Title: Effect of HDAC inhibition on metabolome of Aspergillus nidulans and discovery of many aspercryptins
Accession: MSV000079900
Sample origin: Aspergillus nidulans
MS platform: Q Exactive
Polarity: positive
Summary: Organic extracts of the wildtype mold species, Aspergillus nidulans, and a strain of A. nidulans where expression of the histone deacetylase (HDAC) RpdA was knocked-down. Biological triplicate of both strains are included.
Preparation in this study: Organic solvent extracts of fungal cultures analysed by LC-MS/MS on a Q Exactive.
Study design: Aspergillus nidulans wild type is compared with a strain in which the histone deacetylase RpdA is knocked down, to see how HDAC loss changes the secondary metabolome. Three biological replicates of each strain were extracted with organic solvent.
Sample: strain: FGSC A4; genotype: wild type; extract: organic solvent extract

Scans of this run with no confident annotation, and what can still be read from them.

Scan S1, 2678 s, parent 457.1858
69.0706[28%] <C5H9+>,
85.0653[5%] <C5H9O+>,
123.0442[8%] <C7H7O2+>,
135.0441[7%] <C8H7O2+>,
147.0440[4%],
151.0389[4%],
161.0232[7%] <C9H5O3+>,
167.0338[3%],
177.0910[3%],
179.0338[100%] <C9H7O4+>,
189.0910[5%] <C12H13O2+>,
191.1065[3%],
203.1065[36%] <C13H15O2+>,
221.0443[5%] <C11H9O5+>,
223.0751[4%] <C15H11O2+>,
239.0700[7%] <C15H11O3+>,
251.0701[8%] <C16H11O3+>,
255.0649[9%] <C15H11O4+>,
267.0649[24%] <C16H11O4+>,
269.0806[8%] <C16H13O4+>,
279.0652[3%],
283.0599[54%] <C16H11O5+>,
284.0643[3%],
291.1013[3%],
295.0599[37%] <C17H11O5+>,
301.0704[15%] <C16H13O6+>,
307.0600[3%],
309.1118[5%] <C19H17O4+>,
311.1273[7%] <C19H19O4+>,
313.0704[15%] <C17H13O6+>,
319.0963[4%],
337.1067[28%] <C20H17O5+>,
349.1065[4%],
351.1223[4%] <C21H19O5+>,
355.1172[10%] <C20H19O6+>,
367.1174[10%] <C21H19O6+ (loss of C4H10O2)>
Interpretation: Likely formula C25H28O8 ([M+H]+, ion C25H29O8+). (p = 0.85)

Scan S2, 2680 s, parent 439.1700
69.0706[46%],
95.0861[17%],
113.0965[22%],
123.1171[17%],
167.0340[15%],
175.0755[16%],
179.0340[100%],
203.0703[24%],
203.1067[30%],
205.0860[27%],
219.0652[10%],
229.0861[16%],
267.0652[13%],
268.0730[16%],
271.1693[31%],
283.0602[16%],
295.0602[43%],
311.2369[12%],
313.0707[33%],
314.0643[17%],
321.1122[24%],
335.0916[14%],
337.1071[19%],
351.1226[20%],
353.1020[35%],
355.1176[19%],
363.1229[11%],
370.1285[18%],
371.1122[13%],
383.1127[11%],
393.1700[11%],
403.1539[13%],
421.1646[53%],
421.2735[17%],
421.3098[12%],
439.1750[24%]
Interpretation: Low-mass fragments fit 123.1171 C9H15+, 113.0965 C7H13O+, 95.0861 C7H11+, 69.0706 C5H9+. No confident formula. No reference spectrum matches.

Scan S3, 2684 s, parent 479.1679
69.0706[10%] <C5H9+>,
81.0705[3%],
83.0861[3%],
89.0603[4%] <C4H9O2+>,
95.0861[4%] <C7H11+>,
111.1172[3%],
123.0443[3%],
131.0856[4%],
133.0860[4%],
145.0261[3%],
158.0965[4%],
171.0053[11%],
174.0288[25%] <C8H7NaO3+•>,
175.0367[62%] <C8H8NaO3+>,
189.0159[13%] <C8H6NaO4+>,
201.0157[4%],
243.0992[13%] <C13H16NaO3+>,
283.0602[13%] <C16H11O5+>,
284.2302[3%],
285.1850[10%] <C19H25O2+>,
293.0420[48%] <C15H10NaO5+>,
294.0492[4%],
295.0578[17%] <C15H12NaO5+>,
305.0421[29%] <C16H10NaO5+>,
322.0448[11%] <C16H11NaO6+•>,
323.0526[100%] <C16H12NaO6+>,
324.0584[6%],
351.1231[4%],
363.1209[3%],
377.1643[3%],
397.0369[3%],
405.1600[4%],
410.1624[6%],
419.1849[4%],
433.2274[4%],
461.2224[8%]
Interpretation: Likely formula C25H28O8 ([M+Na]+, ion C25H28NaO8+). (p = 0.83)

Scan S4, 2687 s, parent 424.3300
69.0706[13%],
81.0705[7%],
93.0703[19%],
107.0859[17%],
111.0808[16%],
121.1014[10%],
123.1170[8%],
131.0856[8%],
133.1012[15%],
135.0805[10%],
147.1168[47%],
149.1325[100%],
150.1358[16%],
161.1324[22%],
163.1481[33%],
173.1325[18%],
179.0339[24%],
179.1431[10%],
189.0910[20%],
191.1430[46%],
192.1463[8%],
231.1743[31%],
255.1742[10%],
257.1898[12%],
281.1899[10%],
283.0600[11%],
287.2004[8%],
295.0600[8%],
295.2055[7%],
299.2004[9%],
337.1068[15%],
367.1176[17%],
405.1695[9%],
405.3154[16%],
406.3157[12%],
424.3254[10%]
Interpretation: Low-mass fragments fit 173.1325 C13H17+, 163.1481 C12H19+, 161.1324 C12H17+, 149.1325 C11H17+, 147.1168 C11H15+, 133.1012 C10H13+, 131.0856 C10H11+, 123.1170 C9H15+, 121.1014 C9H13+, 111.0808 C7H11O+, 107.0859 C8H11+, 93.0703 C7H9+, 81.0705 C6H9+, 69.0706 C5H9+. No confident formula. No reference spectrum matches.

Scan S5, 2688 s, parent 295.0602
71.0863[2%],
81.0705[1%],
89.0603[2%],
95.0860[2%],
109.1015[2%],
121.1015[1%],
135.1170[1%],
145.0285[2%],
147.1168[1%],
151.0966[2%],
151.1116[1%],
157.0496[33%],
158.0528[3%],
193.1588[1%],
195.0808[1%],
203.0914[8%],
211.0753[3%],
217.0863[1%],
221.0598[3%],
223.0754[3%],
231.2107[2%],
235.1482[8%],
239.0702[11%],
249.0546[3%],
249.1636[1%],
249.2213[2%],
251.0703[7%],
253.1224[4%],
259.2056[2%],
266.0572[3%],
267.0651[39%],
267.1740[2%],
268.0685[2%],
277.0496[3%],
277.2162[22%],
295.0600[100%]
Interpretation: Likely formula C17H10O5 ([M+H]+, ion C17H11O5+).

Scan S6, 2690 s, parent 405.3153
59.0500[37%] <C3H7O+>,
95.0860[8%] <C7H11+>,
107.0859[8%] <C8H11+>,
109.1015[8%] <C8H13+>,
117.0913[19%],
121.1014[11%] <C9H13+>,
123.1170[9%] <C9H15+>,
133.1013[9%] <C10H13+>,
145.1012[18%] <C11H13+>,
147.1168[100%] <C11H15+>,
159.1168[9%] <C12H15+>,
161.1325[32%] <C12H17+>,
173.1325[16%] <C13H17+>,
175.1483[9%] <C13H19+>,
187.1482[15%] <C14H19+>,
203.0703[23%],
217.1587[21%] <C15H21O+>,
227.1793[12%] <C17H23+>,
229.1587[18%] <C16H21O+>,
231.1742[10%] <C16H23O+>,
245.1900[29%] <C17H25O+>,
253.1950[8%] <C19H25+>,
255.1743[23%] <C18H23O+>,
267.1742[20%] <C19H23O+>,
267.2105[10%] <C20H27+>,
271.2055[62%] <C19H27O+>,
281.1899[22%] <C20H25O+>,
283.2267[11%],
295.1693[11%],
299.2005[24%],
309.1848[9%],
341.2109[9%],
343.2266[88%],
344.2300[11%],
387.3047[11%] <C29H39+ (loss of H2O)>,
405.3153[100%] <C29H41O+ (precursor)>
Interpretation: Best ion formula, uncertain: C29H41O+. (p = 0.65)

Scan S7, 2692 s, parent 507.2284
72.0451[3%],
89.0602[6%],
120.0810[3%],
133.0860[4%],
144.0808[6%] <C10H10N+>,
158.0965[9%] <C11H12N+>,
170.0964[7%] <C12H12N+>,
222.0913[37%] <C15H12NO+>,
248.1071[3%],
269.2109[7%],
274.0497[8%],
277.2162[5%],
295.1439[3%],
295.2267[14%],
313.2372[7%],
321.2422[4%],
326.1537[3%],
330.1123[7%] <C21H16NO3+>,
337.2733[4%],
339.2530[6%],
387.1490[10%] <C27H19N2O+>,
389.1646[10%] <C27H21N2O+>,
405.1598[7%] <C27H21N2O2+>,
407.1749[3%],
415.1441[8%],
433.1545[45%] <C28H21N2O3+ (loss of C4H10O)>,
434.1581[3%],
443.2115[19%] <C31H27N2O+ (loss of CH2O2 + H2O)>,
445.2272[21%] <C31H29N2O+ (loss of CH2O3)>,
451.1653[5%] <C28H23N2O4+ (loss of C4H8)>,
461.2221[8%] <C31H29N2O2+ (loss of CH2O2)>,
471.2066[37%] <C32H27N2O2+ (loss of 2 H2O)>,
472.2105[4%],
489.2171[100%] <C32H29N2O3+ (loss of H2O)>,
490.2205[9%],
507.2280[35%] <C32H31N2O4+ (precursor)>
Interpretation: Likely formula C32H30N2O4 ([M+H]+, ion C32H31N2O4+). (p = 0.82)

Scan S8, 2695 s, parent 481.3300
59.0612[1%],
69.0707[1%] <C5H9+>,
89.0603[2%],
95.0860[1%],
133.0860[2%],
158.0964[1%],
174.0289[1%],
175.0370[2%] <C8H8NaO3+>,
176.0400[1%],
178.0499[2%],
199.1694[1%],
207.1745[1%],
219.0650[1%],
267.2319[1%],
269.2110[16%] <C16H29O3+>,
270.2144[4%],
271.1692[1%],
293.0419[1%],
294.0455[1%],
306.0454[1%],
313.2371[6%],
314.2405[2%],
323.0517[2%],
324.0558[3%],
357.2634[1%],
369.2401[2%] <C22H34NaO3+>,
378.1680[1%],
397.2348[26%] <C23H34NaO4+ (loss of C6H12)>,
398.2382[1%],
401.2901[1%],
406.1627[1%],
434.2307[1%],
445.3160[4%],
446.3186[2%],
462.2254[2%],
481.3286[100%] <C29H46NaO4+ (precursor)>
Interpretation: Likely formula C29H46O4 ([M+Na]+, ion C29H46NaO4+). Another ion of the same compound would help confirm this. (p = 0.89)

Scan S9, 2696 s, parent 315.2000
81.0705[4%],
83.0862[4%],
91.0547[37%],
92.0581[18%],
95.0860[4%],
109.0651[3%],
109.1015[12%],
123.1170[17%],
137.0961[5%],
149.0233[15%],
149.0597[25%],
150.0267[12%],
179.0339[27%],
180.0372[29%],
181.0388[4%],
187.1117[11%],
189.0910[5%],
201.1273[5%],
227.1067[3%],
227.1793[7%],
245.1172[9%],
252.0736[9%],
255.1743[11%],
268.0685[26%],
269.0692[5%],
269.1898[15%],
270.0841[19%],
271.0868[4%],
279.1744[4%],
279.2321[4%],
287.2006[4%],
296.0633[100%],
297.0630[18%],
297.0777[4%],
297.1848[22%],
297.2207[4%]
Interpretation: Low-mass fragments fit 123.1170 C9H15+, 109.1015 C8H13+, 91.0547 C7H7+. No confident formula. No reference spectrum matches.

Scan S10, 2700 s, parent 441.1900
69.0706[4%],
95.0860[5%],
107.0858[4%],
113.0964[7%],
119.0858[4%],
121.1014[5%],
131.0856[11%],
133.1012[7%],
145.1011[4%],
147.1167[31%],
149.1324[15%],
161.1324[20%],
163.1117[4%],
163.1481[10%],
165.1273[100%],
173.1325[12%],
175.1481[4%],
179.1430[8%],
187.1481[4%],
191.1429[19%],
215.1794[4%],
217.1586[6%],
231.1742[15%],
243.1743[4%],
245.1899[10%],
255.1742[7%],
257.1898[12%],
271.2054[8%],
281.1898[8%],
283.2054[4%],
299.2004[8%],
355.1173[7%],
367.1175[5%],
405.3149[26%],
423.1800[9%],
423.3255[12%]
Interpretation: Candidate ion formulas, none certain: C25H29O7+ 0.86. The first would be C25H28O7 as [M+H]+. Under C25H29O7+: peaks explained: 423.1800 C25H27O6+, 367.1175 C21H19O6+, 355.1173 C20H19O6+, 281.1898 C20H25O+, 257.1898 C18H25O+, 255.1742 C18H23O+, 245.1899 C17H25O+, 231.1742 C16H23O+, 217.1586 C15H21O+, 191.1429 C13H19O+, 179.1430 C12H19O+, 173.1325 C13H17+, 165.1273 C11H17O+, 163.1481 C12H19+, 163.1117 C11H15O+, 161.1324 C12H17+, 149.1324 C11H17+, 147.1167 C11H15+, 145.1011 C11H13+, 133.1012 C10H13+, 131.0856 C10H11+, 121.1014 C9H13+, 113.0964 C7H13O+, 107.0858 C8H11+, 95.0860 C7H11+. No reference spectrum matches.

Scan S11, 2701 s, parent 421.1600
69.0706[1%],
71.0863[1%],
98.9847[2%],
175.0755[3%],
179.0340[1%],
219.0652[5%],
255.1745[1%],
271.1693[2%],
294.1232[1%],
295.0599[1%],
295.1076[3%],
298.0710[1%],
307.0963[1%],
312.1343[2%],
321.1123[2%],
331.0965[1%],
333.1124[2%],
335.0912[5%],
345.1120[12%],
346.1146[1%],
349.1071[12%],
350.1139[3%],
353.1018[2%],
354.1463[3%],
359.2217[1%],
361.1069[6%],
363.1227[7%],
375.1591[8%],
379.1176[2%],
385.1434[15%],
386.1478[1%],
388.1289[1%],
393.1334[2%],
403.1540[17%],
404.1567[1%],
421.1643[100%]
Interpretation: Low-mass fragments fit 71.0863 C5H11+, 69.0706 C5H9+. No confident formula. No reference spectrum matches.

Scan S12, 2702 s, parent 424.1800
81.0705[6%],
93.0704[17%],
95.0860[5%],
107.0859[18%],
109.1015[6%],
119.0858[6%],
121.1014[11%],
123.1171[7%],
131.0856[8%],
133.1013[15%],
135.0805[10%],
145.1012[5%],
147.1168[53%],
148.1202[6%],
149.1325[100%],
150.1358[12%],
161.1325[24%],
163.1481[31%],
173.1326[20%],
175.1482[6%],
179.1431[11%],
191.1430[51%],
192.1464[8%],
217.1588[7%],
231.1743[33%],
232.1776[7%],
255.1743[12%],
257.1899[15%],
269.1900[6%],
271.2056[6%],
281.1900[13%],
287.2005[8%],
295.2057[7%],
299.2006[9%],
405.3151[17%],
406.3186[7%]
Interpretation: Low-mass fragments fit 173.1326 C13H17+, 163.1481 C12H19+, 161.1325 C12H17+, 149.1325 C11H17+, 147.1168 C11H15+, 145.1012 C11H13+, 133.1013 C10H13+, 131.0856 C10H11+, 123.1171 C9H15+, 121.1014 C9H13+, 119.0858 C9H11+, 109.1015 C8H13+, 107.0859 C8H11+, 95.0860 C7H11+, 93.0704 C7H9+, 81.0705 C6H9+. No confident formula. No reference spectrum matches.

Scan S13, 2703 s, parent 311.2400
95.0860[7%] <C7H11+>,
109.1015[4%] <C8H13+>,
121.1015[4%] <C9H13+>,
131.0857[4%] <C10H11+>,
133.1012[4%] <C10H13+>,
145.1012[4%] <C11H13+>,
157.1011[4%] <C12H13+>,
159.1169[4%] <C12H15+>,
163.0753[4%],
167.0339[11%],
171.1168[7%] <C13H15+>,
173.1326[15%] <C13H17+>,
183.1169[3%] <C14H15+>,
185.1327[5%] <C14H17+>,
187.1481[35%] <C14H19+>,
189.1272[3%] <C13H17O+>,
199.1483[5%] <C15H19+>,
201.1637[4%] <C15H21+>,
209.1324[4%] <C16H17+>,
211.1480[5%] <C16H19+>,
213.1636[4%] <C16H21+ (loss of C6H10O)>,
223.1480[8%] <C17H19+ (loss of C5H12O)>,
227.1793[6%] <C17H23+ (loss of C5H8O)>,
237.1637[9%] <C18H21+ (loss of C4H10O)>,
239.1794[20%] <C18H23+ (loss of C4H8O)>,
241.1585[7%] <C17H21O+ (loss of C5H10)>,
251.1431[4%],
251.1797[4%] <C19H23+ (loss of C3H8O)>,
255.1742[3%] <C18H23O+ (loss of C4H8)>,
275.2006[7%],
283.0602[6%],
293.2111[39%],
293.2266[15%] <C22H29+ (loss of H2O)>,
294.2145[4%],
296.0317[6%],
311.2368[100%] <C22H31O+ (precursor)>
Interpretation: Best ion formula, uncertain: C22H31O+. (p = 0.72)

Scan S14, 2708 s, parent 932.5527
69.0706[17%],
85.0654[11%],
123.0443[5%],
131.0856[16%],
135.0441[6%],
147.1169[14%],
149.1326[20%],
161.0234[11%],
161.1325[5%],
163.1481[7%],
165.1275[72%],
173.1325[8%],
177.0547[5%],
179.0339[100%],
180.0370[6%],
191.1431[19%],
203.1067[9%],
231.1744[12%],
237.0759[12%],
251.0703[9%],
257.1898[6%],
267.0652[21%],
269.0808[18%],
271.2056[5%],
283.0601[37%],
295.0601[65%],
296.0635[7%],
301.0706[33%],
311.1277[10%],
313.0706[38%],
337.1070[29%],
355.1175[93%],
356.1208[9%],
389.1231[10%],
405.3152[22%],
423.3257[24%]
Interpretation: Low-mass fragments fit 173.1325 C13H17+, 163.1481 C12H19+, 149.1326 C11H17+, 147.1169 C11H15+, 131.0856 C10H11+, 123.0443 C7H7O2+, 85.0654 C5H9O+, 69.0706 C5H9+. No confident formula. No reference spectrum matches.

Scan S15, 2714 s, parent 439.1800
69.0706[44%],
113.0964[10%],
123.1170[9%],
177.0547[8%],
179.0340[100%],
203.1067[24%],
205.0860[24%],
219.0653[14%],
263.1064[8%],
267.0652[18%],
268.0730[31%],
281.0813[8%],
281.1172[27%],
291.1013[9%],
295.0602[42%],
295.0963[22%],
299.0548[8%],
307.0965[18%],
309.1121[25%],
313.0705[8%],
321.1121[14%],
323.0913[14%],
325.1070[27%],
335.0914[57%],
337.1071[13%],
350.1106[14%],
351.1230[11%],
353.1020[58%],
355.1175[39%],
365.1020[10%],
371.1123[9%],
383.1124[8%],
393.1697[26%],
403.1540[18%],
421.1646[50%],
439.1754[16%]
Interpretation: Reads as metal adduct ion. (p = 0.59)

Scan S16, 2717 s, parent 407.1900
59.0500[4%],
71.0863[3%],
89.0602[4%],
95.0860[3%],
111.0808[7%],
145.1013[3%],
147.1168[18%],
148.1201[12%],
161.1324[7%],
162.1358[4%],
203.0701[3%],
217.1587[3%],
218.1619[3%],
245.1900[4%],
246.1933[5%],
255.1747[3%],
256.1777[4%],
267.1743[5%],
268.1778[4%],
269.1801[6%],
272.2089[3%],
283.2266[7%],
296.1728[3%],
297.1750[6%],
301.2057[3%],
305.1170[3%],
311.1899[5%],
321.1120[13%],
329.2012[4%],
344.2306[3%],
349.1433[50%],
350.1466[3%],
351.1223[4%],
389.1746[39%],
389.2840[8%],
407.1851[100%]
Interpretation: Low-mass fragments fit 161.1324 C12H17+, 147.1168 C11H15+, 145.1013 C11H13+, 111.0808 C7H11O+, 95.0860 C7H11+, 89.0602 C4H9O2+, 71.0863 C5H11+, 59.0500 C3H7O+. No confident formula. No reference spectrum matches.
